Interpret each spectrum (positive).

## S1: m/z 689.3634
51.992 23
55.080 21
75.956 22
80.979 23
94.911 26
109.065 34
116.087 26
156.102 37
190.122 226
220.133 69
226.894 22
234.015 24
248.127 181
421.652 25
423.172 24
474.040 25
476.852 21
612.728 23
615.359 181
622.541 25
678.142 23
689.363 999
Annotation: Mass differences fit C2H2O3 to 615.359. By mass alone: 109.065 C7H9O+. RT = 5.1 min

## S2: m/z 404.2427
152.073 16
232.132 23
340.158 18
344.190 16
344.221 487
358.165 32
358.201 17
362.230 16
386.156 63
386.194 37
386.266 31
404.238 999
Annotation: Ranked ion formulas (unconfirmed): C23H34NO5+ (score 0.10, explains 33%). Mass differences fit C2H4O2 to 344.221. RT = 5.2 min

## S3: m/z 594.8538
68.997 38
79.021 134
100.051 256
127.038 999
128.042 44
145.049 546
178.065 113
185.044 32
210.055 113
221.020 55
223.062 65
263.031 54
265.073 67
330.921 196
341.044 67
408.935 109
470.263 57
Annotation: By mass alone: 145.049 C6H9O4+, 127.038 C6H7O3+. RT = 5.4 min

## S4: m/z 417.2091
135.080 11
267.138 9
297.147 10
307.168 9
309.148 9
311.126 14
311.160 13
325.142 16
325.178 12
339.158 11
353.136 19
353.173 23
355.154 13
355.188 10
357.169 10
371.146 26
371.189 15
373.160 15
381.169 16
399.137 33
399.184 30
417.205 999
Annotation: Reads as metal adduct ion. (p = 0.66). RT = 5.0 min

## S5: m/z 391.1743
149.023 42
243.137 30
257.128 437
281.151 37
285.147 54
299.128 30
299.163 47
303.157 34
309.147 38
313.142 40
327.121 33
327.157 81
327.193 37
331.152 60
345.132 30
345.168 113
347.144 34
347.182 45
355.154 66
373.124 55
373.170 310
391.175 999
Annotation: C21H27O7+; most likely C21H26O7 as [M+H]+. No structure assigned. RT = 5.5 min

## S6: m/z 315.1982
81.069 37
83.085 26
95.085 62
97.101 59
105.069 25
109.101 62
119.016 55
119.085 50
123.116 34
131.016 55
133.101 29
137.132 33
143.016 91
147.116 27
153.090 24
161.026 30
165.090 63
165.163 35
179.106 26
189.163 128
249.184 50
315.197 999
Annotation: Ranked ion formulas (unconfirmed): C17H31O3S+ (score 0.55, explains 100%). Under C17H31O3S+: fragments: 249.184 C16H25O2+, 189.163 C14H21+, 179.106 C11H15O2+, 165.163 C12H21+, 165.090 C10H13O2+, 161.026 C6H9O3S+, 153.090 C9H13O2+, 147.116 C11H15+, 143.016 C6H7O2S+, 137.132 C10H17+, 133.101 C10H13+, 131.016 C5H7O2S+, 123.116 C9H15+, 119.085 C9H11+, 119.016 C4H7O2S+, 109.101 C8H13+, 105.069 C8H9+, 97.101 C7H13+, 95.085 C7H11+, 83.085 C6H11+, 81.069 C6H9+. RT = 5.1 min

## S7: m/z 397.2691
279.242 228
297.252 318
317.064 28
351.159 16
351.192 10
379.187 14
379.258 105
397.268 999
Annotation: Best ion formula, uncertain: C21H37N2O5+. (p = 0.57). RT = 5.3 min.
Peak assignments: 279.242 C17H31N2O+ loss of C4H6O4; 297.252 C17H33N2O2+ loss of C4H4O3; 379.258 C21H35N2O4+ loss of H2O; 397.268 C21H37N2O5+ (precursor)

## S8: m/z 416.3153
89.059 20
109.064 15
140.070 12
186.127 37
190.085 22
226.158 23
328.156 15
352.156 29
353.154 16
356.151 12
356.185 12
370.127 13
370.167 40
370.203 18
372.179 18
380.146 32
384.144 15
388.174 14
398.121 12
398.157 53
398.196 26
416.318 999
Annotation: By mass alone: 140.070 C7H10NO2+, 109.064 C7H9O+, 89.059 C4H9O2+. RT = 5.4 min

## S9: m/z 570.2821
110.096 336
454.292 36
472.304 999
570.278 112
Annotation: Mass differences fit H3PO4 to 472.304. By mass alone: 110.096 C7H12N+. RT = 5.3 min

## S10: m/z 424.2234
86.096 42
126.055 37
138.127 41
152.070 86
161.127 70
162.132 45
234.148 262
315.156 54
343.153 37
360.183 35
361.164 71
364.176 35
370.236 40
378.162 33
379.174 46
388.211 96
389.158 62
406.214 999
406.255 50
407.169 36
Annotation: Best ion formula, uncertain: C23H35ClNO4+. A better scan would help confirm this. RT = 5.3 min

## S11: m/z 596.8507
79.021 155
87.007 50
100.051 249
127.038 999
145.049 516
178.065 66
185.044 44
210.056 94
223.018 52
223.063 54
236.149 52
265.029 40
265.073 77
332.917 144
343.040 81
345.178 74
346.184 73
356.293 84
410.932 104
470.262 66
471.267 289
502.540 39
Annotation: By mass alone: 145.049 C6H9O4+, 127.038 C6H7O3+, 87.007 C3H3O3+. RT = 5.4 min

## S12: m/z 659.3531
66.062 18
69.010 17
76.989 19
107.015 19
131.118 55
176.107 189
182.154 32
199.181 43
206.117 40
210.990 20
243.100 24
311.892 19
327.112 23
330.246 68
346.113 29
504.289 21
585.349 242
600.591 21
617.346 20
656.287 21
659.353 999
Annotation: Mass differences fit C2H2O3 to 585.349. By mass alone: 131.118 C6H15N2O+. RT = 5.3 min

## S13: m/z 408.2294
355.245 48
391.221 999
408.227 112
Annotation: Best ion formula, uncertain: C23H35ClNO3+. A better scan would help confirm this. Some main peaks are unassigned, so the spectrum may be mixed. RT = 5.2 min

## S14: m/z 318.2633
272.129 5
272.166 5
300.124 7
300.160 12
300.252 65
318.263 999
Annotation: C17H36NO4+; most likely C17H35NO4 as [M+H]+. No structure assigned. (p = 0.76). RT = 5.3 min.
Peak assignments: 300.252 C17H34NO3+ loss of H2O; 318.263 C17H36NO4+ (precursor)
Possible structures for C17H35NO4 [M+H]+ (probability): 28% batzellaside B, CCCCCCCCCC(O)CC1CC(O)C(O)C(CO)N1; 11% 2-(hydroxymethyl)-2-undecylpiperidine-3,4,5-triol, CCCCCCCCCCCC1(CO)NCC(O)C(O)C1O; 11% CCCCCCCCCCCC(O)C1NC(CO)C(O)C1O; 50% other

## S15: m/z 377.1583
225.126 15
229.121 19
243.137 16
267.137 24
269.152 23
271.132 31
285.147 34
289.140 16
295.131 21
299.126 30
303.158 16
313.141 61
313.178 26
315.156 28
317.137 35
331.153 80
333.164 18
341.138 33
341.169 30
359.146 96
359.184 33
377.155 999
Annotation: Ranked ion formulas (unconfirmed): C20H25O7+ (score 0.90, explains 78%). The first would be C20H24O7 as [M+H]+. Under C20H25O7+: fragment formulas: 359.146 C20H23O6+, 341.138 C20H21O5+, 331.153 C19H23O5+, 317.137 C18H21O5+, 313.141 C19H21O4+, 303.158 C18H23O4+, 299.126 C18H19O4+, 295.131 C19H19O3+, 285.147 C18H21O3+, 271.132 C17H19O3+, 269.152 C18H21O2+, 267.137 C18H19O2+, 243.137 C16H19O2+, 229.121 C15H17O2+, 225.126 C16H17O+. Mass differences fit H2O to 359.146, C2H4O2 to 317.137, CH2O2 + H2O to 313.141, C2H2O3 to 303.158. RT = 5.2 min

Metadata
Source given for the study: environmental samples
Mass spectrometer: LTQ Orbitrap Elite
Sample: method: LC-MS/MS positive mode, LTQ Orbitrap Elite; extract: PPL solid-phase extraction; material: seawater or river water; setting: pier ocean water; latitude and longitude as deposited: 32.87 N, 117.26 W
Title: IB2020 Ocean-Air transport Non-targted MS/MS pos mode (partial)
